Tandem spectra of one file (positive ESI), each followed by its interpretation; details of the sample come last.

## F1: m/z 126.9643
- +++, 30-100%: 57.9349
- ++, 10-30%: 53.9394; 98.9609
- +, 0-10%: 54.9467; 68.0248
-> Likely inorganic or metal-containing ion. Estimated probability 0.80.

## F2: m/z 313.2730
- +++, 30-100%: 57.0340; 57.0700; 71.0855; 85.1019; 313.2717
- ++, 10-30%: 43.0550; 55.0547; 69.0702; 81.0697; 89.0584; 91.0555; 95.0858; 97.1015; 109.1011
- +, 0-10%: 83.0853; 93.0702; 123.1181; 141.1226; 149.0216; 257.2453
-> Probably MG 16:0, C19H38O4, as [M+H-H2O]+. Estimated probability 0.81.
Peak formulas, by exact mass: 43.0550 = C3H7+; 55.0547 = C4H7+; 57.0340 = C3H5O+; 57.0700 = C4H9+; 69.0702 = C5H9+; 71.0855 = C5H11+; 81.0697 = C6H9+; 83.0853 = C6H11+; 85.1019 = C6H13+; 93.0702 = C7H9+; 95.0858 = C7H11+; 97.1015 = C7H13+; 109.1011 = C8H13+; 257.2453 = C16H33O2+ (loss of C3H4O); 313.2717 = C19H37O3+ precursor

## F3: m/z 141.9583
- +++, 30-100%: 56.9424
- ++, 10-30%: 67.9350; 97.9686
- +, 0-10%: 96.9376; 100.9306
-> Likely inorganic or metal-containing ion. Estimated probability 0.80.

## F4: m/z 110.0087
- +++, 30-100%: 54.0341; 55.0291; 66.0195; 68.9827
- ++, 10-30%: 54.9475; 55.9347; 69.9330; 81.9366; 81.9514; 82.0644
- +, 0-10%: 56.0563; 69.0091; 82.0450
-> Losses from the precursor: CO2 to 66.0195. Low-mass fragments fit 55.0291 C2H3N2+. Formula: undetermined. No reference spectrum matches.

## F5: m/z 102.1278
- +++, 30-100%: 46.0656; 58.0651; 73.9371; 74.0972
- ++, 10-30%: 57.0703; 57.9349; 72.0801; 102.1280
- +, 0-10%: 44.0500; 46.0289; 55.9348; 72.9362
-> Likely Triethylamine, CCN(CC)CC (C6H15N, [M+H]+). Likely class: Organonitrogen compounds. Estimated probability 0.80.
Ranked candidates for C6H15N [M+H]+: Triethylamine, CCN(CC)CC: 0.80; not listed: 0.20
Peak formulas, by exact mass: 44.0500 = C2H6N+ (loss of C4H10); 46.0656 = C2H8N+ (loss of C4H8); 57.0703 = C4H9+ (loss of C2H7N); 58.0651 = C3H8N+ (loss of C3H8); 72.0801 = C4H10N+ (loss of C2H6); 74.0972 = C4H12N+ (loss of C2H4); 102.1280 = C6H16N+ precursor

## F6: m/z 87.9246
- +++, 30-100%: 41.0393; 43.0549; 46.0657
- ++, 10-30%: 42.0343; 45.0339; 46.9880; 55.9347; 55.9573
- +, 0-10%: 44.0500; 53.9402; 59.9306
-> Formula: undetermined. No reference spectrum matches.

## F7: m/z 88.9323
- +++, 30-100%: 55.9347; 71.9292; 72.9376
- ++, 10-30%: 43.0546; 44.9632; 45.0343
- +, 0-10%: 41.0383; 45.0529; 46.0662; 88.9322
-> Likely inorganic or metal-containing ion. Estimated probability 0.80.

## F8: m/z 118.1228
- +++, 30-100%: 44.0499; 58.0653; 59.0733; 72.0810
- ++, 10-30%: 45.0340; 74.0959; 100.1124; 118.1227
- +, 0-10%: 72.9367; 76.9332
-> Likely N,N-Diethylethanolamine, CCN(CC)CCO (C6H15NO, [M+H]+). Likely class: Organonitrogen compounds. Estimated probability 0.80.
Ranked candidates for C6H15NO [M+H]+: N,N-Diethylethanolamine, CCN(CC)CCO: 0.80; not listed: 0.20
Peak formulas, by exact mass: 44.0499 = C2H6N+ (loss of C4H10O); 45.0340 = C2H5O+ (loss of C4H11N); 58.0653 = C3H8N+ (loss of C3H8O); 72.0810 = C4H10N+ (loss of C2H6O); 74.0959 = C4H12N+ (loss of C2H4O); 100.1124 = C6H14N+ (loss of H2O); 118.1227 = C6H16NO+ precursor

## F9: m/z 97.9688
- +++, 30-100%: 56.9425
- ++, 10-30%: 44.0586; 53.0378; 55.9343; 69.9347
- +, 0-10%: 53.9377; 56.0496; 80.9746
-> Likely inorganic or metal-containing ion. Estimated probability 0.80.

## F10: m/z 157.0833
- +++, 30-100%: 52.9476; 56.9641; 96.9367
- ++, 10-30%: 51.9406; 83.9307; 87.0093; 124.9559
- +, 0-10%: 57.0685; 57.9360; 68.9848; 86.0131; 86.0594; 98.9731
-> Likely inorganic or metal-containing ion. Estimated probability 0.80.

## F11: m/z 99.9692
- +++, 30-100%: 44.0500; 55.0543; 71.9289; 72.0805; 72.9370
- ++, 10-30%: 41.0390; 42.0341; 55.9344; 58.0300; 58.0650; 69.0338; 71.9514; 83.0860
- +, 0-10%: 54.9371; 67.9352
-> Formula: undetermined. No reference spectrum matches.

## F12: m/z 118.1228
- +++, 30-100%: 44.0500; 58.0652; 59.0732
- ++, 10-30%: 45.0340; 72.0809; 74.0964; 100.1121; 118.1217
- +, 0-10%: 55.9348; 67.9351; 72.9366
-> Likely N,N-Diethylethanolamine, CCN(CC)CCO (C6H15NO, [M+H]+). Likely class: Organonitrogen compounds. Estimated probability 0.80.
Ranked candidates for C6H15NO [M+H]+: N,N-Diethylethanolamine, CCN(CC)CCO: 0.80; not listed: 0.20
Peak formulas, by exact mass: 44.0500 = C2H6N+ (loss of C4H10O); 45.0340 = C2H5O+ (loss of C4H11N); 58.0652 = C3H8N+ (loss of C3H8O); 72.0809 = C4H10N+ (loss of C2H6O); 74.0964 = C4H12N+ (loss of C2H4O); 100.1121 = C6H14N+ (loss of H2O); 118.1217 = C6H16NO+ precursor

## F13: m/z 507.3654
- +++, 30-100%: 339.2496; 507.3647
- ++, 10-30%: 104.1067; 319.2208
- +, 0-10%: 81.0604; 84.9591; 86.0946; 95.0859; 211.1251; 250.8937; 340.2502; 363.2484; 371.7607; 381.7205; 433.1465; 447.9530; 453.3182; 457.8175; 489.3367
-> Low-mass fragments fit 104.1067 C5H14NO+, 95.0859 C7H11+. Formula: undetermined. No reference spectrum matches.

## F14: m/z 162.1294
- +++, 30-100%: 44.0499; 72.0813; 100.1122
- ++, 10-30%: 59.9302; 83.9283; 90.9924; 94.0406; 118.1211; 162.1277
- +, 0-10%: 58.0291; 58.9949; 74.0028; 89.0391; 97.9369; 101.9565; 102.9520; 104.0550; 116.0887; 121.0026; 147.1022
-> Low-mass fragments fit 100.1122 C6H14N+, 89.0391 C7H5+, 44.0499 C2H6N+. Formula: undetermined. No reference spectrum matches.

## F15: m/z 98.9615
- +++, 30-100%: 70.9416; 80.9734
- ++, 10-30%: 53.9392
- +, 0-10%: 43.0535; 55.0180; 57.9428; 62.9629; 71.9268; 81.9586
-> Likely inorganic or metal-containing ion. Estimated probability 0.80.

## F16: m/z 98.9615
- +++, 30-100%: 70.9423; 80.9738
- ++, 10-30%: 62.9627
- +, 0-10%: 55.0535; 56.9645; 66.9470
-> Likely inorganic or metal-containing ion. Estimated probability 0.80.

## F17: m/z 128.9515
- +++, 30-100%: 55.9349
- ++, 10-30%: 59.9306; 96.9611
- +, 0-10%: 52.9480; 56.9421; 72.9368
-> Likely inorganic or metal-containing ion. Estimated probability 0.80.

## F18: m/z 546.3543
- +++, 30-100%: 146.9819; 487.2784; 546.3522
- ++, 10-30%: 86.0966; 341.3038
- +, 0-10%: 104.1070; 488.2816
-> C26H54NNaO7P+; most likely C26H54NO7P as [M+Na]+. No structure assigned. Likely class: Glycerophospholipids. Estimated probability 0.97.
Peak formulas, by exact mass: 86.0966 = C5H12N+; 104.1070 = C5H14NO+; 146.9819 = C2H5NaO4P+; 341.3038 = C21H41O3+; 487.2784 = C23H45NaO7P+ (loss of C3H9N); 546.3522 = C26H54NNaO7P+ precursor

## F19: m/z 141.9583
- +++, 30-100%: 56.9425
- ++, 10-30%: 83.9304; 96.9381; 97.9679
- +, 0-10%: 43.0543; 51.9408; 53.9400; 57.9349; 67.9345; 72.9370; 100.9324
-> Likely inorganic or metal-containing ion. Estimated probability 0.80.

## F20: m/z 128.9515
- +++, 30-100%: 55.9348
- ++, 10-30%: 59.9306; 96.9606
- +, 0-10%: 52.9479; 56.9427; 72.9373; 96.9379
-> Likely inorganic or metal-containing ion. Estimated probability 0.80.

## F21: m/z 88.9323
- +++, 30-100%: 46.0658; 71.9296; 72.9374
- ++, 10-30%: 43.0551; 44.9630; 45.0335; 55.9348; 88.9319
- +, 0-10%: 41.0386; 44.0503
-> Likely iron adduct ion: FeHO2+. Estimated probability 0.97.

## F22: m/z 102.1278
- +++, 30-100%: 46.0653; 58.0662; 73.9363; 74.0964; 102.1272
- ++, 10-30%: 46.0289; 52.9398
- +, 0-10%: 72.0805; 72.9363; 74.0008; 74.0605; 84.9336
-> Ion formula probably C6H16N+. This spectrum alone may not be enough to confirm it.

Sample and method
Source: Homo sapiens
MS platform: 6545 Q-TOF LC/MS
Study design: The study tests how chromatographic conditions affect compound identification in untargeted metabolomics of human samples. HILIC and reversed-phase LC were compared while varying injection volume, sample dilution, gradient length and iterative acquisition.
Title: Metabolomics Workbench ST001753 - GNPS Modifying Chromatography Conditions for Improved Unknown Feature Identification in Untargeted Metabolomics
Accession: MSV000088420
